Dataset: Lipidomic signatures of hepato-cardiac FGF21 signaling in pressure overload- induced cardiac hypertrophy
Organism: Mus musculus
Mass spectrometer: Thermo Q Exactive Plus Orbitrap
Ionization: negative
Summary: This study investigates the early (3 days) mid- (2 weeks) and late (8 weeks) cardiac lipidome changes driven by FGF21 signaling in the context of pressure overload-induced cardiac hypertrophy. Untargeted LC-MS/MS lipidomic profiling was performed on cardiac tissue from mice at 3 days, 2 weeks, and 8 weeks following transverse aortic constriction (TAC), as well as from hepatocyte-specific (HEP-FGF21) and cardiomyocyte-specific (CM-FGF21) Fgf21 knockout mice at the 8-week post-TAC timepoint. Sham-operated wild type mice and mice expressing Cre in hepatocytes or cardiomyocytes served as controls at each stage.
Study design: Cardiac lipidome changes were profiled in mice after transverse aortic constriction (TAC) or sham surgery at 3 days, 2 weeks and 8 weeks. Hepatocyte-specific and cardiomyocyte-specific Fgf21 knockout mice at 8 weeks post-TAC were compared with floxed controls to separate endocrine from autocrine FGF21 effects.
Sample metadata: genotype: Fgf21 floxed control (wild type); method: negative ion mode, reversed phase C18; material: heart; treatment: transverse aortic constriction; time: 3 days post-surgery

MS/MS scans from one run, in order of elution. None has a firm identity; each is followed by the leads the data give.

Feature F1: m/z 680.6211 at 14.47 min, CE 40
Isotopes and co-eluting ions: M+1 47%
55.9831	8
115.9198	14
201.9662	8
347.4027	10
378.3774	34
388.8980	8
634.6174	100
The ion is C42H82NO5-. This scan alone may not settle the call.

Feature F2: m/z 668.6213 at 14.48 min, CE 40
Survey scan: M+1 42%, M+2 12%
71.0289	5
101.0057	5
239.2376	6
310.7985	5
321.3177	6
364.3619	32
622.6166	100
The ion is C41H82NO5-.

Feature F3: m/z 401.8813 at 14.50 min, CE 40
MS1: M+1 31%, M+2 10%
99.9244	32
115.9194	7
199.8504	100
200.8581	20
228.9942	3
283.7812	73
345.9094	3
Reads as inorganic or metal-containing ion. Confidence 0.80.

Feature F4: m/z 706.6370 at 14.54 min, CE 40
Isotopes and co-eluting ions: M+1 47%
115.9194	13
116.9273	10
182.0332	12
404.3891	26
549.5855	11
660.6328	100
The ion is C44H84NO5-.

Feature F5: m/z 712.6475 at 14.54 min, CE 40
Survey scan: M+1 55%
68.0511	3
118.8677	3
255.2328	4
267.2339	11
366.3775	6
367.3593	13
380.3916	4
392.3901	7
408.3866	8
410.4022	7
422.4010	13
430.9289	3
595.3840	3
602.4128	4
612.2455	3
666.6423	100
The ion is C43H86NO6-.

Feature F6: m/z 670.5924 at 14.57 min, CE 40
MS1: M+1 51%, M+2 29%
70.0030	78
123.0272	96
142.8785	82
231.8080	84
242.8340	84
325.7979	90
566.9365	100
Reads as inorganic or metal-containing ion. Confidence 0.65.

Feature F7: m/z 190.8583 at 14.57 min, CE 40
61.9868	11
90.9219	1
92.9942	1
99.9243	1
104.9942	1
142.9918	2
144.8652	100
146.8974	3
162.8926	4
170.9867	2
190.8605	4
Reads as inorganic or metal-containing ion. Confidence 0.80.

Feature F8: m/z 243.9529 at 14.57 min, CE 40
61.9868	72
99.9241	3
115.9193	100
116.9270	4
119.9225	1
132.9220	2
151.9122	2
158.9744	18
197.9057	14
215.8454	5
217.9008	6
Reads as inorganic or metal-containing ion. Confidence 0.80. The spectrum may be mixed.

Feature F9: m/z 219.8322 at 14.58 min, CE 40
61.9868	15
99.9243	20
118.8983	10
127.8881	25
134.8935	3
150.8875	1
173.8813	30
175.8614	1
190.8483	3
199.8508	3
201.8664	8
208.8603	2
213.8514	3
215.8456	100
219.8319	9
Reads as inorganic or metal-containing ion. Confidence 0.80.

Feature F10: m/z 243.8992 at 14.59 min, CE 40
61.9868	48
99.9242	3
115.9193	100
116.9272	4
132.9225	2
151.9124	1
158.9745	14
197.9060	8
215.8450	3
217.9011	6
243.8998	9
Reads as inorganic or metal-containing ion. Confidence 0.80. The spectrum may be mixed.

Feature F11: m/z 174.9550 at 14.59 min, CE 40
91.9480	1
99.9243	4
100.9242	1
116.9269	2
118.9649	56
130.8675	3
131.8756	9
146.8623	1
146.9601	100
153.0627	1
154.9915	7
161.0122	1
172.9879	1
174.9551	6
Reads as inorganic or metal-containing ion. Confidence 0.80.

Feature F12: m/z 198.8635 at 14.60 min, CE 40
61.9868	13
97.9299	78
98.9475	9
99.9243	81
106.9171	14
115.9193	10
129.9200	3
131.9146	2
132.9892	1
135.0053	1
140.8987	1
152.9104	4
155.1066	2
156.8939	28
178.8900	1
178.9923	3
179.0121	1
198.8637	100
Reads as inorganic or metal-containing ion. Confidence 0.80.

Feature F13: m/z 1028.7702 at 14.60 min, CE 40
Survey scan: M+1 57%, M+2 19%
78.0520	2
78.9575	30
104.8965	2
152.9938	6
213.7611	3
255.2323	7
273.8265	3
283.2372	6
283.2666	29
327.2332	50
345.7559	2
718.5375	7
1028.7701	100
Ion C61H107NO9P-, likely [M-H]- of C61H108NO9P; structure open.

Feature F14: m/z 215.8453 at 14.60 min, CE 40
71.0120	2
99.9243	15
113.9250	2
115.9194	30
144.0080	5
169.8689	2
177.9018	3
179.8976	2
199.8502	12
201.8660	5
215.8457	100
Reads as inorganic or metal-containing ion. Confidence 0.80.

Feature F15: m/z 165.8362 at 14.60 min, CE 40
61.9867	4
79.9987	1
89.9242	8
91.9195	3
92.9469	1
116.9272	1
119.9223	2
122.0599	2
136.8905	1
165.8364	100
Reads as inorganic or metal-containing ion. Confidence 0.80.

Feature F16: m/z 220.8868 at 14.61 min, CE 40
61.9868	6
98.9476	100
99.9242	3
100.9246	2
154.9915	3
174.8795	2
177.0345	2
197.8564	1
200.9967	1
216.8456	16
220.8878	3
Reads as inorganic or metal-containing ion. Confidence 0.80.

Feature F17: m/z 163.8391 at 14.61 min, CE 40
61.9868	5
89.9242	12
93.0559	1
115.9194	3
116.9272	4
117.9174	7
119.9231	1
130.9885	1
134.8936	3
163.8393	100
Reads as inorganic or metal-containing ion. Confidence 0.80.

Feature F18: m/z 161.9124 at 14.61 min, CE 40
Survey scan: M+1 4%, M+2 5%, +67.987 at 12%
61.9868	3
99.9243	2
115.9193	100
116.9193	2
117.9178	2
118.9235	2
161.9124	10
Reads as inorganic or metal-containing ion. Confidence 0.80.

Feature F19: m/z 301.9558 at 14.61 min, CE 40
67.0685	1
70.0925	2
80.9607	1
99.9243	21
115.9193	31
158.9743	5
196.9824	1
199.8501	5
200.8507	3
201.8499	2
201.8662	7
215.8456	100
Reads as inorganic or metal-containing ion. Confidence 0.80.

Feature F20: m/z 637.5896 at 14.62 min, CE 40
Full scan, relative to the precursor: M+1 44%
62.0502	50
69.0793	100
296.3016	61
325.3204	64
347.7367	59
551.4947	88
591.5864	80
Tentative composition C39H77N2O4-. Much of the strong signal is not assigned to this ion.

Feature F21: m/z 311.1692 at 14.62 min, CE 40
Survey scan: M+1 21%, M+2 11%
115.9191	2
116.9948	1
183.0114	45 <C8H7O3S->
197.0270	4 <C9H9O3S->
202.9908	1
216.0098	3
221.2778	1
230.0261	2
231.9249	1
250.9936	2
290.9861	2
311.1689	100 <C17H27O3S- (precursor)>
Tentative composition C17H27O3S-. This spectrum alone may not be enough to confirm it. Confidence 0.78.
Structure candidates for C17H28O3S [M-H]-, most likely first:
  C11-LAS, CCCCCCC(CCCC)c1ccc(S(=O)(=O)O)cc1 (0.05)
  4-undecan-3-ylbenzenesulfonic acid, CCCCCCCCC(CC)c1ccc(S(=O)(=O)O)cc1 (0.04)
  4-undecan-2-ylbenzenesulfonic acid, CCCCCCCCCC(C)c1ccc(S(=O)(=O)O)cc1 (0.03)
  none of these (0.88)

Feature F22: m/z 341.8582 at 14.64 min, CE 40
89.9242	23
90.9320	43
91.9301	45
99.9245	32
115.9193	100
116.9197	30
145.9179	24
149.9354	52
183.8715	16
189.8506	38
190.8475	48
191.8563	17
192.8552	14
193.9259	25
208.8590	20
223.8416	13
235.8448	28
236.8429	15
Reads as inorganic or metal-containing ion. Confidence 0.80.

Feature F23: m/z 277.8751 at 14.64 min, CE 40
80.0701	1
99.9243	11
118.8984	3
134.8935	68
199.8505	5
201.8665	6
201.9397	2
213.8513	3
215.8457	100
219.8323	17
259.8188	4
Reads as inorganic or metal-containing ion. Confidence 0.80.

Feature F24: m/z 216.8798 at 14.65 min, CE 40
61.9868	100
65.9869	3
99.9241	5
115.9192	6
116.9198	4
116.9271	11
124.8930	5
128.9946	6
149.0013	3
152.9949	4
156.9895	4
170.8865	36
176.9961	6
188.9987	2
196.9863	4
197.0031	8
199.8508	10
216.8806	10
Reads as inorganic or metal-containing ion. Confidence 0.80.

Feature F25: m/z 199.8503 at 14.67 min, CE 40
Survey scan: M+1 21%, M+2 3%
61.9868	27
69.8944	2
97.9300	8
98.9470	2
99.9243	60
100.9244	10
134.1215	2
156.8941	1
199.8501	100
Reads as inorganic or metal-containing ion. Confidence 0.80.
